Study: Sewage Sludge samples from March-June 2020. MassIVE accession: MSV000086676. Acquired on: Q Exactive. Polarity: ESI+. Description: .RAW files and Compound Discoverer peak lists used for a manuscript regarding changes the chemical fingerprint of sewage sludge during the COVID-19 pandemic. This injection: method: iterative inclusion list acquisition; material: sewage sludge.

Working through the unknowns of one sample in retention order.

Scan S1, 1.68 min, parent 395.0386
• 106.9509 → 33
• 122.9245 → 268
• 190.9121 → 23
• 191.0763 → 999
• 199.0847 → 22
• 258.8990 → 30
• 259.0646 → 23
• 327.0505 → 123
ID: Ranked ion formulas (unconfirmed): C12H15N2O11S+ (score 0.13, explains 58%).

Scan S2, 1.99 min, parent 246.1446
• 55.0552 → 57 <C4H7+>
• 70.0659 → 116 <C4H8N+>
• 71.0693 → 46
• 72.0816 → 638 <C4H10N+>
• 84.0451 → 144 <C4H6NO+>
• 84.0815 → 78 <C5H10N+>
• 101.0716 → 46 <C4H9N2O+>
• 112.0874 → 24
• 117.1027 → 20
• 129.1027 → 21
• 130.0499 → 664 <C5H8NO3+>
• 141.0659 → 21
• 147.0764 → 999 <C5H11N2O3+>
• 147.1130 → 34
• 171.0764 → 51 <C7H11N2O3+>
• 229.1180 → 60 <C10H17N2O4+>
• 246.1449 → 245 <precursor>
ID: [M+H]+ of C10H19N3O4; a weak lead is H-Val-Gln-OH, CC(C)C(N)C(=O)NC(CCC(N)=O)C(=O)O or something close to it. Likely class: Carboxylic acids and derivatives. Confidence 0.64.
Structure candidates for C10H19N3O4 [M+H]+, most likely first: H-Val-Gln-OH, CC(C)C(N)C(=O)NC(CCC(N)=O)C(=O)O 64% | not listed 36%

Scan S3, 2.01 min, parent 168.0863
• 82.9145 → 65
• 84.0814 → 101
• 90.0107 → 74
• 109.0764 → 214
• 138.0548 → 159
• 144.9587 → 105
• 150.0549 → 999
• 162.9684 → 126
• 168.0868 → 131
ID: Fragments with one fitting formula: 84.0814 C5H10N+.

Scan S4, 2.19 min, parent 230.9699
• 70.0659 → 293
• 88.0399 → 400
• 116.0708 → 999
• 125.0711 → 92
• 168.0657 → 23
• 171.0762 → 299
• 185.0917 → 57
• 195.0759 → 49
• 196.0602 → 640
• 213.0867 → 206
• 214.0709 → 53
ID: No annotation.

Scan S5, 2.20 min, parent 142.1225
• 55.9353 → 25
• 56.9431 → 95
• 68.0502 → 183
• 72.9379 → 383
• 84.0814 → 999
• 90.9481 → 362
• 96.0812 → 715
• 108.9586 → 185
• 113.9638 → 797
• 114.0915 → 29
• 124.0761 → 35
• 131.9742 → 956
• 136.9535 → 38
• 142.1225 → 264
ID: Likely inorganic or metal-containing ion. Confidence 0.80.

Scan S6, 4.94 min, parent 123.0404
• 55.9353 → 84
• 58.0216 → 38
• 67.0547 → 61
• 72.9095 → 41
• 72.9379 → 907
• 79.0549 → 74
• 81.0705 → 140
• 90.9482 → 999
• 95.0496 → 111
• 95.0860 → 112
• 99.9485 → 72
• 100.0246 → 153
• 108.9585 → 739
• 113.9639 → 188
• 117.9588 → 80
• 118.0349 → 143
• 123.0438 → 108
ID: Fragments with one fitting formula: 67.0547 C5H7+.

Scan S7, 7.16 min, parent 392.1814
• 57.0708 → 98 <C4H9+>
• 71.0864 → 153 <C5H11+>
• 73.0878 → 52
• 116.0708 → 197 <C5H10NO2+>
• 120.0810 → 262 <C8H10N+>
• 149.0233 → 999 <C8H5O3+>
• 150.0270 → 363
• 158.0409 → 62
• 159.9578 → 61
• 167.0334 → 148 <C8H7O4+>
• 168.0369 → 79
• 221.1776 → 62
• 353.9112 → 60
ID: Ion formula probably C19H26N3O6+. This spectrum alone may not be enough to confirm it. Confidence 0.81.
Structure candidates for C19H25N3O6 [M+H]+, most likely first: Phe-Glu-Pro, NC(Cc1ccccc1)C(=O)NC(CCC(=O)O)C(=O)N1CCCC1C(=O)O 17% | not listed 83%

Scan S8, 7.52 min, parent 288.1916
• 51.0416 → 46
• 60.0562 → 45
• 70.0660 → 109 <C4H8N+>
• 72.0816 → 225 <C4H10N+>
• 76.9169 → 47
• 85.1015 → 43 <C6H13+>
• 86.0971 → 999 <C5H12N+>
• 90.0721 → 50
• 118.0862 → 75 <C5H12NO2+>
• 129.1023 → 87 <C6H13N2O+>
• 143.1179 → 88 <C7H15N2O+>
• 171.1128 → 176 <C8H15N2O2+>
• 175.1076 → 145 <C7H15N2O3+>
• 214.2177 → 65
ID: [M+H]+ of C13H25N3O4; a weak lead is Ile-Gly-Val, CCC(C)C(N)C(=O)NCC(=O)NC(C(=O)O)C(C)C or something close to it. Likely class: Polypeptides. Confidence 0.55.
Structure candidates for C13H25N3O4 [M+H]+, most likely first: Ile-Gly-Val, CCC(C)C(N)C(=O)NCC(=O)NC(C(=O)O)C(C)C 55% | Leu-Gly-Val, CC(C)CC(N)C(=O)NCC(=O)NC(C(=O)O)C(C)C 6% | not listed 39%

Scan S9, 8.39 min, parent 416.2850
• 55.9145 → 63
• 70.1034 → 65
• 73.0317 → 59
• 89.0603 → 884 <C4H9O2+>
• 127.1439 → 97
• 132.0546 → 74
• 133.0860 → 646 <C6H13O3+>
• 283.8946 → 76
• 371.2274 → 841
• 372.0786 → 81
• 416.2842 → 999 <precursor>
ID: C18H42NO9+; most likely C18H38O9 as [M+NH4]+. No structure assigned. Confidence 0.80.
Structure candidates for C18H38O9 [M+NH4]+, most likely first: 3,6,9,12,15,18,21,24-octaoxahexacosan-1-ol, CCOCCOCCOCCOCCOCCOCCOCCOCCO 41% | not listed 59%

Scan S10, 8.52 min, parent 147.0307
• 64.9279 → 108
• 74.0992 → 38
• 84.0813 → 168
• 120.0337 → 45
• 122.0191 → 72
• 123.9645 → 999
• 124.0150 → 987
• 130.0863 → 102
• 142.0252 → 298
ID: Not annotated.

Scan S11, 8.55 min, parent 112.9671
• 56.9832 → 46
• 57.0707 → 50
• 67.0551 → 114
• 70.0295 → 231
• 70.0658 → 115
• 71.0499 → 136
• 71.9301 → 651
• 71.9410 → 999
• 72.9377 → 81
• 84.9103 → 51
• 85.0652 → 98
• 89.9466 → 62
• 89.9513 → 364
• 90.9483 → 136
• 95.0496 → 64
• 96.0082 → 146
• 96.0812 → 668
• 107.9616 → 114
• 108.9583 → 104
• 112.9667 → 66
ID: Likely inorganic or metal-containing ion. This scan alone may not settle the call. Confidence 0.78.

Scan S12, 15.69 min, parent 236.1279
• 61.9473 → 51
• 71.0499 → 90 <C4H7O+>
• 92.0499 → 64 <C6H6N+>
• 120.0811 → 999 <C8H10N+>
• 166.0859 → 449 <C9H12NO2+>
ID: [M+H]+ of C13H17NO3; best candidate, uncertain: Phe-C4:0, CCCC(=O)NC(Cc1ccccc1)C(=O)O. Likely class: Carboxylic acids and derivatives. Confidence 0.53.
Structure candidates for C13H17NO3 [M+H]+, most likely first: Phe-C4:0, CCCC(=O)NC(Cc1ccccc1)C(=O)O 53% | 2-(2-methylpropanoylamino)-3-phenylpropanoic acid, CC(C)C(=O)NC(Cc1ccccc1)C(=O)O 18% | not listed 29%

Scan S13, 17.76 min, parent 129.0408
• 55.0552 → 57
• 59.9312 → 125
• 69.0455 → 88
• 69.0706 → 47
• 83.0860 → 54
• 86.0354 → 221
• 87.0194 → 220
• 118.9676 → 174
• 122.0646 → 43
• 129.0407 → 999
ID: [M+H]+ of C3H4N4O2; a weak lead is Terbuthylazine-TP MT24 (LM1), Nc1nc(O)nc(O)n1 or something close to it.

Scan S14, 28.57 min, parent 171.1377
• 55.0187 → 142 <C3H3O+>
• 55.0551 → 288 <C4H7+>
• 56.0043 → 75
• 69.0706 → 456 <C5H9+>
• 72.0451 → 634
• 73.0291 → 999 <C3H5O2+>
• 83.0861 → 248 <C6H11+>
• 89.0715 → 944
• 92.0500 → 134
• 93.0531 → 209
• 93.0582 → 182
• 93.0705 → 106 <C7H9+>
• 94.0610 → 126
• 97.0654 → 158 <C6H9O+>
• 107.0859 → 148 <C8H11+>
• 111.1168 → 99 <C8H15+>
• 135.1169 → 142 <C10H15+>
ID: Probably FA 10:1, C10H18O2, as [M+H]+. Confidence 0.84.

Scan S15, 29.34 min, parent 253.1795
• 57.0708 → 326 <C4H9+>
• 68.9638 → 58
• 79.9221 → 58
• 95.0860 → 97 <C7H11+>
• 97.0288 → 178 <C5H5O2+>
• 123.0442 → 152 <C7H7O2+>
• 141.0548 → 533 <C7H9O3+>
• 147.0977 → 73
• 179.1064 → 214 <C11H15O2+>
• 197.1168 → 999
• 253.1790 → 190 <precursor>
ID: C15H25O3+; most likely C15H24O3 as [M+H]+. No structure assigned. Confidence 0.93.
Structure candidates for C15H24O3 [M+H]+, most likely first: 5,7-ditert-butyl-8-oxabicyclo[3.2.1]octane-3,6-dione, CC(C)(C)C1C(=O)C2(C(C)(C)C)CC(=O)CC1O2 9% | CC(C)(C)CC(=O)C=CC=CC(=O)OC(C)(C)C (in silico) 4% | not listed 87%
